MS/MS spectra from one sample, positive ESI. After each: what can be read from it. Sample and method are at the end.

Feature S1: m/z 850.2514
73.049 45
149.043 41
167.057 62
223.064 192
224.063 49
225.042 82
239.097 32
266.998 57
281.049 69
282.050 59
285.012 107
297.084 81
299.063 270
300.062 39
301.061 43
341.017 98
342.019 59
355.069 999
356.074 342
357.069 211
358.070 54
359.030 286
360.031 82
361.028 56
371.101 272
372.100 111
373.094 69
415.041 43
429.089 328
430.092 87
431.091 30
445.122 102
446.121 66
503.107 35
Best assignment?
Reads as siloxane background ion. It comes off at 10.6 min.

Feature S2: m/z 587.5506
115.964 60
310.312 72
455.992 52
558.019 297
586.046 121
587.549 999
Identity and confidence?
Composition C36H72N2NaO2+; not identified further. Another ion of the same compound would help confirm this. It comes off at 10.8 min.

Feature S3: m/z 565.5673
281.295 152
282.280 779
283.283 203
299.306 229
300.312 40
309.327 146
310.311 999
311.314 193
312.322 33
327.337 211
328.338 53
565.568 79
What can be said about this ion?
Likely N-[2-(hexadecanoylamino)ethyl]octadecanamide, CCCCCCCCCCCCCCCCCC(=O)NCCNC(=O)CCCCCCCCCCCCCCC or a close isomer (C36H72N2O2, [M+H]+). Likely class: Fatty Acyls. It comes off at 10.8 min.
Possible structures for C36H72N2O2 [M+H]+ (probability): N-[2-(hexadecanoylamino)ethyl]octadecanamide, CCCCCCCCCCCCCCCCCC(=O)NCCNC(=O)CCCCCCCCCCCCCCC 0.73 | none of these 0.27

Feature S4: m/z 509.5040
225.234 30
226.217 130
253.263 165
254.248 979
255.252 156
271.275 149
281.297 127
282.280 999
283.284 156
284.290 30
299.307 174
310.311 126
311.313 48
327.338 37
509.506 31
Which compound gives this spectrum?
Tentatively N-[2-(tetradecanoylamino)ethyl]hexadecanamide, CCCCCCCCCCCCCCCC(=O)NCCNC(=O)CCCCCCCCCCCCC or a related isomer (C32H64N2O2, [M+H]+). It comes off at 10.8 min.
Possible structures for C32H64N2O2 [M+H]+ (probability): N-[2-(tetradecanoylamino)ethyl]hexadecanamide, CCCCCCCCCCCCCCCC(=O)NCCNC(=O)CCCCCCCCCCCCC 0.50 | none of these 0.50

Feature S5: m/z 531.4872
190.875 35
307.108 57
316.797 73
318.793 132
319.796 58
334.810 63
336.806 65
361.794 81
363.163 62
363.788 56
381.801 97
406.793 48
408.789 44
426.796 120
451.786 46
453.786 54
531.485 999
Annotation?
Composition C32H64N2NaO2+; not identified further. Another ion of the same compound would help confirm this. It comes off at 10.9 min.

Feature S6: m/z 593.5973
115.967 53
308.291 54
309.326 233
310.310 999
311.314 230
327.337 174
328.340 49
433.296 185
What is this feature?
Likely CCCCCCCCCCCCCCCCCC(=O)NCCNC(=O)CCCCCCCCCCCCCCCCC or a close isomer (C38H76N2O2, [M+H]+). Likely class: Fatty Acyls. It comes off at 10.9 min.
Possible structures for C38H76N2O2 [M+H]+ (probability): CCCCCCCCCCCCCCCCCC(=O)NCCNC(=O)CCCCCCCCCCCCCCCCC 0.75 | none of these 0.25

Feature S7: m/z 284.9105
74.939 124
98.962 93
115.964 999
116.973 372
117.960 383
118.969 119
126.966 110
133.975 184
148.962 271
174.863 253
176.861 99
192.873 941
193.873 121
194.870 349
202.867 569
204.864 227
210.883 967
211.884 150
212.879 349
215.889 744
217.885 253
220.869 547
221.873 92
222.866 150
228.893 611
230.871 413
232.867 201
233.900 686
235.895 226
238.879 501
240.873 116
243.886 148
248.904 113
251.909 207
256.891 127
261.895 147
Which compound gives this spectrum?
Reads as inorganic or metal-containing ion. It comes off at 11.0 min.

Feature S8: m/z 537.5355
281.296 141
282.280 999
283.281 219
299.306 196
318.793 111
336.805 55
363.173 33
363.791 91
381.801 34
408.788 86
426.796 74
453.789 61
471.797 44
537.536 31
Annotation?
Tentatively N-[2-(hexadecanoylamino)ethyl]hexadecanamide, CCCCCCCCCCCCCCCC(=O)NCCNC(=O)CCCCCCCCCCCCCCC or a related isomer (C34H68N2O2, [M+H]+). Likely class: Fatty Acyls. It comes off at 11.0 min.
Possible structures for C34H68N2O2 [M+H]+ (probability): N-[2-(hexadecanoylamino)ethyl]hexadecanamide, CCCCCCCCCCCCCCCC(=O)NCCNC(=O)CCCCCCCCCCCCCCC 0.65 | none of these 0.35

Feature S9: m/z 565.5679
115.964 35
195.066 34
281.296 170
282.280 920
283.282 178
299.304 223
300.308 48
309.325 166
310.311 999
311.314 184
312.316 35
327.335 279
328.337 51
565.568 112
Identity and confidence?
Tentative composition C36H73N2O2+. A better scan would help confirm this. It comes off at 11.4 min.
Possible structures for C36H72N2O2 [M+H]+ (probability): N-[2-(hexadecanoylamino)ethyl]octadecanamide, CCCCCCCCCCCCCCCCCC(=O)NCCNC(=O)CCCCCCCCCCCCCCC 0.49 | none of these 0.51

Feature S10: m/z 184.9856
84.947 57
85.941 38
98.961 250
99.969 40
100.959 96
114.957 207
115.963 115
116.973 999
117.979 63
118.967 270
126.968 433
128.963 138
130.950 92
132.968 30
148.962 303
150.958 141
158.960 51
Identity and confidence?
Reads as inorganic or metal-containing ion. It comes off at 11.4 min.

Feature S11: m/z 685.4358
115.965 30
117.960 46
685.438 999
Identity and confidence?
Tentative composition C42H63NaO4P+. A better scan would help confirm this. It comes off at 11.4 min.

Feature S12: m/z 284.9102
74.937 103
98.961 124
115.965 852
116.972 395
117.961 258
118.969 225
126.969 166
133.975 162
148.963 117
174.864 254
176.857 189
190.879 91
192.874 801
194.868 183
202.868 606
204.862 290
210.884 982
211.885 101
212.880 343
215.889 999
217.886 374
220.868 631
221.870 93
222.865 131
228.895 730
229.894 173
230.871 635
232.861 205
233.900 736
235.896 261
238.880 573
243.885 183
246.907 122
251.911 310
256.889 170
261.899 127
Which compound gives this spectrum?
Reads as inorganic or metal-containing ion. It comes off at 11.6 min.

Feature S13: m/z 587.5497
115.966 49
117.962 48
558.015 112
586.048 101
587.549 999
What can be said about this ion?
Reads as inorganic or metal-containing ion. A better scan would help confirm this. It comes off at 11.6 min.

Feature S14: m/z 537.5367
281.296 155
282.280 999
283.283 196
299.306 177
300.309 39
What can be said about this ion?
Tentatively N-[2-(hexadecanoylamino)ethyl]hexadecanamide, CCCCCCCCCCCCCCCC(=O)NCCNC(=O)CCCCCCCCCCCCCCC or a related isomer (C34H68N2O2, [M+H]+). Likely class: Fatty Acyls. It comes off at 11.7 min.
Possible structures for C34H68N2O2 [M+H]+ (probability): N-[2-(hexadecanoylamino)ethyl]hexadecanamide, CCCCCCCCCCCCCCCC(=O)NCCNC(=O)CCCCCCCCCCCCCCC 0.68 | none of these 0.32

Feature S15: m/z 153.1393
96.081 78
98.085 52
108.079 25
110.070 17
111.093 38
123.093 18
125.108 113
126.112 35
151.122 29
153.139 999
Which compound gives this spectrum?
Losses from the precursor: C2H4 to 125.108, C3H6 to 111.093. Tentative composition C9H17N2+. A better scan would help confirm this. It comes off at 12.2 min.

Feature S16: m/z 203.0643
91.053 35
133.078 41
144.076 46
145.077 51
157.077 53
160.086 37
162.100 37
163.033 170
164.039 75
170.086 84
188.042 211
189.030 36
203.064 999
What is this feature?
Composition C11H11N2S+; not identified further. A better scan would help confirm this. It comes off at 12.2 min.

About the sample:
Sample origin: Acinonyx jubatus
MS platform: maXis
Preparation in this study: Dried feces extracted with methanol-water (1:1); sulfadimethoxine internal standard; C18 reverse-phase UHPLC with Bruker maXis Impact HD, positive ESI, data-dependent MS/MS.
Treatment: original diet (Special Beef)
Method: C18 positive ESI maXis
Material: feces
Health: unhealthy
Dataset: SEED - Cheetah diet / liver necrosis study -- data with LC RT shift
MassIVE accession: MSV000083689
